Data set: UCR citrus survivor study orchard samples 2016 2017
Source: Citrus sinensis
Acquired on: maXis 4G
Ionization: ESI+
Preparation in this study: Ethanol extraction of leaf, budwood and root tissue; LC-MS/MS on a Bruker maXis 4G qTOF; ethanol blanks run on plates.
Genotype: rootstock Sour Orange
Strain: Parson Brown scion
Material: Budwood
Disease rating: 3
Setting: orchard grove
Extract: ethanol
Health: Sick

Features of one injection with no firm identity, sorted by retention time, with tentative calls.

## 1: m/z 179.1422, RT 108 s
x=79.052 y=184
x=105.068 y=313
x=109.099 y=229
x=121.101 y=771 <C9H13+ (loss of C3H6O)>
x=122.101 y=145
x=146.033 y=304
x=160.118 y=286
x=161.132 y=1000 <C12H17+ (loss of H2O)>
x=162.132 y=135
x=179.142 y=976 <C12H19O+ precursor>
Annotation: C12H19O+; most likely C12H18O as [M+H]+. No structure assigned. Estimated probability 0.72.
Chance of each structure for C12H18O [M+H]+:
  1-(3,5,5-trimethylcyclohex-2-en-1-ylidene)propan-2-one, CC(=O)C=C1C=C(C)CC(C)(C)C1, p=0.15
  Bicyclo[4.3.0]nonan-2-one, 8-isopropylidene-, CC(C)=C1CC2CCCC(=O)C2C1, p=0.12
  4-(4,6-dimethylcyclohex-3-en-1-yl)but-3-en-2-one, CC(=O)C=CC1CC=C(C)CC1C, p=0.04
  not listed, p=0.69

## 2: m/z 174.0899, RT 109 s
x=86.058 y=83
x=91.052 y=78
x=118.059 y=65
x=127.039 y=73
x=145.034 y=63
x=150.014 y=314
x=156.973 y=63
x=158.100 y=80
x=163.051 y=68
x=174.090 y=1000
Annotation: Best ion formula, uncertain: C11H12NO+. A better scan would help confirm this.

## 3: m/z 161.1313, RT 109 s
x=81.070 y=26 <C6H9+ (loss of C6H8)>
x=93.069 y=7 <C7H9+ (loss of C5H8)>
x=105.068 y=127 <C8H9+ (loss of C4H8)>
x=106.073 y=8
x=117.068 y=12
x=119.085 y=101 <C9H11+ (loss of C3H6)>
x=120.087 y=11
x=128.067 y=7
x=133.100 y=50 <C10H13+ (loss of C2H4)>
x=161.131 y=1000 <C12H17+ precursor>
Annotation: Ion formula C12H17+; adduct and structure open. A better scan would help confirm this. Estimated probability 0.98.
